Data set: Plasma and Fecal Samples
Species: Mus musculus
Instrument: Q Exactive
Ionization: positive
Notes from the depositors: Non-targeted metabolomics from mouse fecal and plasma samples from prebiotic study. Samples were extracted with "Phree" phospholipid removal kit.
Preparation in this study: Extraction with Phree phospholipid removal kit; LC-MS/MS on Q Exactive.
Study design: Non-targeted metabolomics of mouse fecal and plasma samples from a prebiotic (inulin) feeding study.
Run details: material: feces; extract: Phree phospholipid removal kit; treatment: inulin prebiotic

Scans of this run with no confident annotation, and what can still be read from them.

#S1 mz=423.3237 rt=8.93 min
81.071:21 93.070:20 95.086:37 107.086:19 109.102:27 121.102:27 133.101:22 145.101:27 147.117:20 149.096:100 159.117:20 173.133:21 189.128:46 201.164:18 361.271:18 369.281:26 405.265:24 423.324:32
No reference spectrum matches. Tentative formulas, best first: C24H43N2O4+ (score 0.27, explains 86%). Fragments with one fitting formula: 173.133 C13H17+, 159.117 C12H15+, 149.096 C10H13O+, 147.117 C11H15+, 145.101 C11H13+, 133.101 C10H13+, 121.102 C9H13+, 109.102 C8H13+, 107.086 C8H11+, 95.086 C7H11+, 93.070 C7H9+, 81.071 C6H9+.

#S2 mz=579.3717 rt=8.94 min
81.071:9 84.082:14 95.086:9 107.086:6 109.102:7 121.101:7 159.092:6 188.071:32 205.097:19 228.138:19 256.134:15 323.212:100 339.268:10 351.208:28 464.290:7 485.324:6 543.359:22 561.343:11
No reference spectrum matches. No formula scored well. Fragments with one fitting formula: 159.092 C10H11N2+, 121.101 C9H13+, 109.102 C8H13+, 107.086 C8H11+, 95.086 C7H11+, 84.082 C5H10N+, 81.071 C6H9+.

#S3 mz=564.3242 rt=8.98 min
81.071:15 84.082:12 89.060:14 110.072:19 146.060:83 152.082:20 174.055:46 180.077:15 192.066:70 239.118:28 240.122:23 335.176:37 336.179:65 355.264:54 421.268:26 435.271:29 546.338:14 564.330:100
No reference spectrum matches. No formula scored well. Fragments with one fitting formula: 152.082 C7H10N3O+, 89.060 C4H9O2+, 84.082 C5H10N+, 81.071 C6H9+. Possible markers: 89.060 (polyethylene glycol unit).

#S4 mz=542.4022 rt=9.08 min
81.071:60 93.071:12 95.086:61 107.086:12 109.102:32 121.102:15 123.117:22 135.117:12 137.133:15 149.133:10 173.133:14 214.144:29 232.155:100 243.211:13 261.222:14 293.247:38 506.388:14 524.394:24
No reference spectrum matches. Tentative formulas, best first: C28H57NNaO7+ (score 0.30, explains 96%). Mass differences fit H2O to 524.394. Fragments with one fitting formula: 173.133 C13H17+, 149.133 C11H17+, 137.133 C10H17+, 135.117 C10H15+, 123.117 C9H15+, 121.102 C9H13+, 109.102 C8H13+, 107.086 C8H11+, 95.086 C7H11+, 93.071 C7H9+, 81.071 C6H9+.

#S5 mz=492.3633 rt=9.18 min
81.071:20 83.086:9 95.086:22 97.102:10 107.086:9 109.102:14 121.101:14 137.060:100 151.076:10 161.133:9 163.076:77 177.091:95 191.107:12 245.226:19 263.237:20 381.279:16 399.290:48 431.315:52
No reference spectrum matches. No formula scored well. Fragments with one fitting formula: 161.133 C12H17+, 121.101 C9H13+, 109.102 C8H13+, 107.086 C8H11+, 97.102 C7H13+, 95.086 C7H11+, 83.086 C6H11+, 81.071 C6H9+.

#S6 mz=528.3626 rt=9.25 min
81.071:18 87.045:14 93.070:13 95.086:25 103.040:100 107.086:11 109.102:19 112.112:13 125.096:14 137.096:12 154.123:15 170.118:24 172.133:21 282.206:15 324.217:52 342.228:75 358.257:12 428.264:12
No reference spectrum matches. No formula scored well. Fragments with one fitting formula: 170.118 C9H16NO2+, 154.123 C9H16NO+, 137.096 C9H13O+, 125.096 C8H13O+, 112.112 C7H14N+, 109.102 C8H13+, 107.086 C8H11+, 103.040 C4H7O3+, 95.086 C7H11+, 93.070 C7H9+, 87.045 C4H7O2+, 81.071 C6H9+.

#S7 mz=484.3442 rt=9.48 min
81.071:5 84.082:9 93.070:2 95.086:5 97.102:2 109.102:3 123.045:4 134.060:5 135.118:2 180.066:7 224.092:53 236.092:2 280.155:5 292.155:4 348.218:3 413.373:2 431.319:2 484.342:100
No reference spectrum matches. Tentative formulas, best first: C30H46NO4+ (score 0.44, explains 96%); C27H50NO4S+ (score 0.15, explains 87%). Fragments with one fitting formula: 123.045 C7H7O2+, 109.102 C8H13+, 95.086 C7H11+, 84.082 C5H10N+, 81.071 C6H9+. Possible markers: 84.082 (lysine or pipecolate immonium).

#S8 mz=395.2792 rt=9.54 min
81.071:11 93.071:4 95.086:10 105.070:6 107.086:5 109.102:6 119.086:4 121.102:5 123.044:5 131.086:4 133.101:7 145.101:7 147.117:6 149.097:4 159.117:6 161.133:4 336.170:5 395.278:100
Best ion formula, uncertain: C21H40NaO5+. This ion alone may not settle the call.
Assigned peaks: m/z 395.278 C21H40NaO5+ precursor | m/z 161.133 C12H17+ | m/z 159.117 C12H15+ | m/z 149.097 C10H13O+ | m/z 147.117 C11H15+ | m/z 145.101 C11H13+ | m/z 133.101 C10H13+ | m/z 131.086 C10H11+ | m/z 123.044 C7H7O2+ | m/z 121.102 C9H13+ | m/z 119.086 C9H11+ | m/z 109.102 C8H13+ | m/z 107.086 C8H11+ | m/z 105.070 C8H9+ | m/z 95.086 C7H11+ | m/z 93.071 C7H9+ | m/z 81.071 C6H9+
